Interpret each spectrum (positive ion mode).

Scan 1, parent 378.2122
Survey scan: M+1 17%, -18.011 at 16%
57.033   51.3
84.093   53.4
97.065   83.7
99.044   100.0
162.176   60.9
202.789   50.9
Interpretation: The ion is C17H32NO8+. This scan alone may not settle the call. Confidence 0.90. Retention time: 8.4 min. Energy setting: 30.
Fragment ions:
  99.044: C5H7O2+
  97.065: C6H9O+
  57.033: C3H5O+

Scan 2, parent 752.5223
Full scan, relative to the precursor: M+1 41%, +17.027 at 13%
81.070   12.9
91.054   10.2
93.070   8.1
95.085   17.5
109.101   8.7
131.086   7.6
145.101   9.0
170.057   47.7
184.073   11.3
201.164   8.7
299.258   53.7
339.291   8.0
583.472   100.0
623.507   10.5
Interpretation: Tentatively PE-NMe2(15:0/20:5(5Z,8Z,11Z,14Z,17Z)), CCC=CCC=CCC=CCC=CCC=CCCCC(=O)OC(COC(=O)CCCCCCCCCCCCCC)COP(=O)(O)OCCN(C)C or a related isomer (C42H74NO8P, [M+H]+). Confidence 0.52. Retention time: 8.4 min. Energy setting: 30.
Fragment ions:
  583.472: C38H63O4+
  299.258: C18H35O3+
  201.164: C15H21+
  184.073: C5H15NO4P+
  170.057: C4H13NO4P+
  145.101: C11H13+
  131.086: C10H11+
  109.101: C8H13+
  95.085: C7H11+
  93.070: C7H9+
  91.054: C7H7+
  81.070: C6H9+
Candidates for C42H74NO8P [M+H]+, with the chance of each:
  14% PE-NMe2(20:5(5Z,8Z,11Z,14Z,17Z)/15:0), CCC=CCC=CCC=CCC=CCC=CCCCC(=O)OCC(COP(=O)(O)OCCN(C)C)OC(=O)CCCCCCCCCCCCCC
  11% PE-NMe2(15:0/20:5(5Z,8Z,11Z,14Z,17Z)), CCC=CCC=CCC=CCC=CCC=CCCCC(=O)OC(COC(=O)CCCCCCCCCCCCCC)COP(=O)(O)OCCN(C)C
  75% none of these

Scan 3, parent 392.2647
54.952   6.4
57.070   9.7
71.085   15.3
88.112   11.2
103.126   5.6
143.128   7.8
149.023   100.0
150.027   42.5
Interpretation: Low-mass fragments fit 88.112 C5H14N+, 71.085 C5H11+, 57.070 C4H9+. No formula scored well. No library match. The spectrum may be mixed. Retention time: 8.4 min. Energy setting: 30.

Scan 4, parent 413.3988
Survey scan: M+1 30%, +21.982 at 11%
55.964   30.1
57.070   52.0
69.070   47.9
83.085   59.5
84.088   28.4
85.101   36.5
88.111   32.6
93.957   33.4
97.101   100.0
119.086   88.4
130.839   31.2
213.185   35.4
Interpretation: Ion C26H53O3+, likely [M+H]+ of C26H52O3; structure open. This scan alone may not settle the call. Confidence 0.91. Retention time: 8.2 min. Energy setting: 30.
Fragment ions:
  213.185: C13H25O2+
  119.086: C9H11+
  97.101: C7H13+
  85.101: C6H13+
  83.085: C6H11+
  69.070: C5H9+
  57.070: C4H9+

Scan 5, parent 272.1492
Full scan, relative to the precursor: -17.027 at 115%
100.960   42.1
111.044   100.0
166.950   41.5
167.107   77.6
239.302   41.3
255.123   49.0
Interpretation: Best ion formula, uncertain: C13H22NO5+. Confidence 0.62. Retention time: 8.2 min. Energy setting: 30.
Fragment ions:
  255.123: C13H19O5+ (loss of NH3)
  167.107: C10H15O2+
  111.044: C6H7O2+

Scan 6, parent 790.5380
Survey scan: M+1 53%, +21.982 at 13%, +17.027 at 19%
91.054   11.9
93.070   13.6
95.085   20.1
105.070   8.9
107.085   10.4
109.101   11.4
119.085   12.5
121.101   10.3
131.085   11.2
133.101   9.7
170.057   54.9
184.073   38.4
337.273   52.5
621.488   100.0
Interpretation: Ion C45H77NO8P+, likely [M+H]+ of C45H76NO8P; structure open. Confidence 1.00. Retention time: 8.3 min. Energy setting: 30.
Fragment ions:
  621.488: C41H65O4+
  337.273: C21H37O3+
  184.073: C5H15NO4P+
  170.057: C4H13NO4P+
  133.101: C10H13+
  131.085: C10H11+
  121.101: C9H13+
  119.085: C9H11+
  109.101: C8H13+
  107.085: C8H11+
  105.070: C8H9+
  95.085: C7H11+
  93.070: C7H9+
  91.054: C7H7+
Candidates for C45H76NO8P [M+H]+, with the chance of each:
  22% CCC=CCC=CCC=CCC=CCC=CCCCC(=O)OC(COC(=O)CCCCCCCC=CCC=CCCCCC)COP(=O)(O)OCCN(C)C
  17% CCC=CCC=CCC=CCC=CCC=CCCCC(=O)OCC(COP(=O)(O)OCCN(C)C)OC(=O)CCCCCCCC=CCC=CCCCCC
  61% none of these

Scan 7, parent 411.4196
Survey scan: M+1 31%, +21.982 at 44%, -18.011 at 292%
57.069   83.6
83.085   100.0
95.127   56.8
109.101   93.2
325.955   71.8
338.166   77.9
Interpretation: Ion C27H55O2+, likely [M+H]+ of C27H54O2; structure open. This scan alone may not settle the call. Confidence 0.88. Retention time: 8.2 min. Energy setting: 30.
Fragment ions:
  109.101: C8H13+
  83.085: C6H11+
  57.069: C4H9+

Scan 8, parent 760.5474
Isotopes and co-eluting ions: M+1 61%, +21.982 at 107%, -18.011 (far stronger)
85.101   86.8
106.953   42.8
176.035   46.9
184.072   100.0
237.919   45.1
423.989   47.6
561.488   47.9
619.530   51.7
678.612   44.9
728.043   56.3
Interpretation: Best ion formula, uncertain: C41H79NO9P+. This scan alone may not settle the call. Confidence 0.83. Retention time: 8.3 min. Energy setting: 30.
Fragment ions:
  619.530: C39H71O5+
  184.072: C5H15NO4P+
  106.953: CO4P+
  85.101: C6H13+

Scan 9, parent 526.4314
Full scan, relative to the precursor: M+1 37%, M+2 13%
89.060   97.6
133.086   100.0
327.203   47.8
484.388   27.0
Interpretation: Ion C27H60NO8+, likely [M+NH4]+ of C27H56O8; structure open. This scan alone may not settle the call. Confidence 0.83. Retention time: 8.3 min. Energy setting: 30.
Candidates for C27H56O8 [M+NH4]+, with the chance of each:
  21% CCCCCCCCCCCCCOCCOCCOCCOCCOCCOCCOCCO
  5% CCCCCCCCCCCC(C)OCCOCCOCCOCCOCCOCCOCCO (in silico)
  74% none of these

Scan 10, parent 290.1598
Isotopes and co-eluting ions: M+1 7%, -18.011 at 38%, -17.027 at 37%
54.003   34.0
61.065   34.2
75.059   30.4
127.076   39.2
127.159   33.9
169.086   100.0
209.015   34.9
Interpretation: Ion C13H24NO6+, likely [M+NH4]+ of C13H20O6; structure open. This scan alone may not settle the call. Confidence 0.88. Retention time: 8.3 min. Energy setting: 30.
Fragment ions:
  169.086: C9H13O3+
  127.076: C7H11O2+
  61.065: C3H9O+

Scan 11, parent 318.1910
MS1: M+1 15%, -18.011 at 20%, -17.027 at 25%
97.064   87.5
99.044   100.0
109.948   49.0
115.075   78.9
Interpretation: Best ion formula, uncertain: C15H28NO6+. Confidence 0.88. Retention time: 8.3 min. Energy setting: 30.
Fragment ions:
  115.075: C6H11O2+
  99.044: C5H7O2+
  97.064: C6H9O+

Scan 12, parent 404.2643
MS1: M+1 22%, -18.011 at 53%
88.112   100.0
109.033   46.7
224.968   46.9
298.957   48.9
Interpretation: Best ion formula, uncertain: C20H38NO7+. Another ion of the same compound would help confirm this. Much of the strong signal is not assigned to this ion. Retention time: 8.3 min. Energy setting: 30.

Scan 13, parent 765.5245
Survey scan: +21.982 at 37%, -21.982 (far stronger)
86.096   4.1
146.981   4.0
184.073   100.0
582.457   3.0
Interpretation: The ion is C41H76NNaO8P+. What was isolated is the M+1 isotope of that ion. Confidence 0.91. Retention time: 8.3 min. Energy setting: 30.

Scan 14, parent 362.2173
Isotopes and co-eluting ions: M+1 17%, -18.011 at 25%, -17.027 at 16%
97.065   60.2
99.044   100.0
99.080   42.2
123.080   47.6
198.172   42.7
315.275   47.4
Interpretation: The ion is C17H32NO7+. This scan alone may not settle the call. Confidence 0.92. Retention time: 8.4 min. Energy setting: 30.
Fragment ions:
  123.080: C8H11O+
  99.080: C6H11O+
  99.044: C5H7O2+
  97.065: C6H9O+
Candidates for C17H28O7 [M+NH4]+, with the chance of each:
  23% [6-oxo-6-(2-prop-2-enoyloxyethoxy)hexyl] 6-hydroxyhexanoate, C=CC(=O)OCCOC(=O)CCCCCOC(=O)CCCCCO
  77% none of these

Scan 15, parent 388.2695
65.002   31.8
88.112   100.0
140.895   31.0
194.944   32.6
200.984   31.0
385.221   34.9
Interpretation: Best ion formula, uncertain: C20H38NO6+. This scan alone may not settle the call. Confidence 0.73. The spectrum may be mixed. Retention time: 8.3 min. Energy setting: 30.
Fragment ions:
  88.112: C5H14N+
  65.002: C4HO+

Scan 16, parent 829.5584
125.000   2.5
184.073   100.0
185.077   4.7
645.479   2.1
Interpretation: Probably PC 40:9, C48H78NO8P, as [M+H]+. What was isolated is the M+1 isotope of that ion. Confidence 0.74. Retention time: 8.2 min. Energy setting: 30.

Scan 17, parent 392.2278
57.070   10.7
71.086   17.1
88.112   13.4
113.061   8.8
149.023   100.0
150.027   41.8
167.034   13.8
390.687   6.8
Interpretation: Best ion formula, uncertain: C18H34NO8+. Another ion of the same compound would help confirm this. Confidence 0.75. The spectrum may be mixed. Retention time: 8.4 min. Energy setting: 30.
Fragment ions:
  167.034: C8H7O4+
  149.023: C8H5O3+
  88.112: C5H14N+
  71.086: C5H11+
  57.070: C4H9+

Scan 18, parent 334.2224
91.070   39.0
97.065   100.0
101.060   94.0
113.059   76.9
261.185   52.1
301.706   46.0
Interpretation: Best ion formula, uncertain: C16H32NO6+. Confidence 0.81. The spectrum may be mixed. Retention time: 8.3 min. Energy setting: 30.
Fragment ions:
  113.059: C6H9O2+
  101.060: C5H9O2+
  97.065: C6H9O+

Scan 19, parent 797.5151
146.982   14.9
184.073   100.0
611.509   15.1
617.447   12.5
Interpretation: Tentatively the lipid PS 37:5 (C43H74NO10P, [M+H]+). What was isolated is the M+1 isotope of that ion. Confidence 0.68. The spectrum may be mixed. Retention time: 8.3 min. Energy setting: 30.

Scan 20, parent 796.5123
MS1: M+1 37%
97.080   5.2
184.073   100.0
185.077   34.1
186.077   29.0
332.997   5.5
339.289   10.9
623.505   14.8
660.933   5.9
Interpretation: Ion C43H75NO10P+, likely [M+H]+ of C43H74NO10P; structure open. Confidence 0.73. Retention time: 8.3 min. Energy setting: 30.
Fragment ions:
  339.289: C21H39O3+
  184.073: C5H15NO4P+

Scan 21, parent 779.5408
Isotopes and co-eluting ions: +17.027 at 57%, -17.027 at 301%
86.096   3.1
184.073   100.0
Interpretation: Probably PC 36:6, C44H76NO8P, as [M+H]+. What was isolated is the M+1 isotope of that ion. Confidence 0.83. Retention time: 8.3 min. Energy setting: 30.

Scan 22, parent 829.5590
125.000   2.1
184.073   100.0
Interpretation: Tentatively the lipid PC 40:9 (C48H78NO8P, [M+H]+). What was isolated is the M+1 isotope of that ion. Confidence 0.67. Retention time: 8.4 min. Energy setting: 30.

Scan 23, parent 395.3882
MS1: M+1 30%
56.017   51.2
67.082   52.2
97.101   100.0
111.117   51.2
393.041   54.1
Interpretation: Best ion formula, uncertain: C26H51O2+. Much of the strong signal is not assigned to this ion. Retention time: 8.3 min. Energy setting: 30.

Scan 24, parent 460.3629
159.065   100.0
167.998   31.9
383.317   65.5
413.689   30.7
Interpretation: The ion is C25H50NO6+. This scan alone may not settle the call. The spectrum may be mixed. Retention time: 8.4 min. Energy setting: 30.

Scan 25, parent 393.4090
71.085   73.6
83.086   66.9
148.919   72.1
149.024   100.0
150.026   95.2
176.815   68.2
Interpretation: Best ion formula, uncertain: C27H53O+. This scan alone may not settle the call. Much of the strong signal is not assigned to this ion. The spectrum may be mixed. Retention time: 8.3 min. Energy setting: 30.

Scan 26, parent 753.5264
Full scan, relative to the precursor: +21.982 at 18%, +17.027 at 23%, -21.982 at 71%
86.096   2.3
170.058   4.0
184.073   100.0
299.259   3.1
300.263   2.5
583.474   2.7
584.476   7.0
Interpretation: Tentatively PE-NMe2(15:0/20:5(5Z,8Z,11Z,14Z,17Z)), CCC=CCC=CCC=CCC=CCC=CCCCC(=O)OC(COC(=O)CCCCCCCCCCCCCC)COP(=O)(O)OCCN(C)C or a related isomer (C42H74NO8P, [M+H]+). Likely class: Glycerophospholipids. What was isolated is the M+1 isotope of that ion. Confidence 0.52. Retention time: 8.3 min. Energy setting: 30.

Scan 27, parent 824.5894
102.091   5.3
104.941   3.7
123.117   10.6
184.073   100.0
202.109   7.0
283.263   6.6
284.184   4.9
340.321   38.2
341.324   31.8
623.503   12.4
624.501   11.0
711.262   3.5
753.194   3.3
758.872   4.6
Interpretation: Low-mass fragments fit 123.117 C9H15+, 102.091 C5H12NO+. No formula scored well. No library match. The spectrum may be mixed. Retention time: 8.3 min. Energy setting: 30.

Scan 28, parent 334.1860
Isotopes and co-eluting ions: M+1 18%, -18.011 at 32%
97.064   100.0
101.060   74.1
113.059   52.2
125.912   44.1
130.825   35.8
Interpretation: The ion is C15H28NO7+. This scan alone may not settle the call. Confidence 0.91. Retention time: 8.3 min. Energy setting: 30.
Fragment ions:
  113.059: C6H9O2+
  101.060: C5H9O2+
  97.064: C6H9O+

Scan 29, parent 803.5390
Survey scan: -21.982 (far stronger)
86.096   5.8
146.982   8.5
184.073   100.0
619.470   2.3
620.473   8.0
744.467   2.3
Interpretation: The ion is C44H78NNaO8P+. What was isolated is the M+1 isotope of that ion. Confidence 0.97. Retention time: 8.3 min. Energy setting: 30.

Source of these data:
Sample origin: Caenorhabditis elegans
MS platform: Thermo Orbitrap ID-X Tribrid
Time: day 1 adult
Material: whole worms (day 1 adults)
Medium: NGM plates with OP50, 51 mM NaCl
Method: positive mode lipidomics, C18
Genotype: wild type
Sample: sample source: C.Elegans tissue
Dataset: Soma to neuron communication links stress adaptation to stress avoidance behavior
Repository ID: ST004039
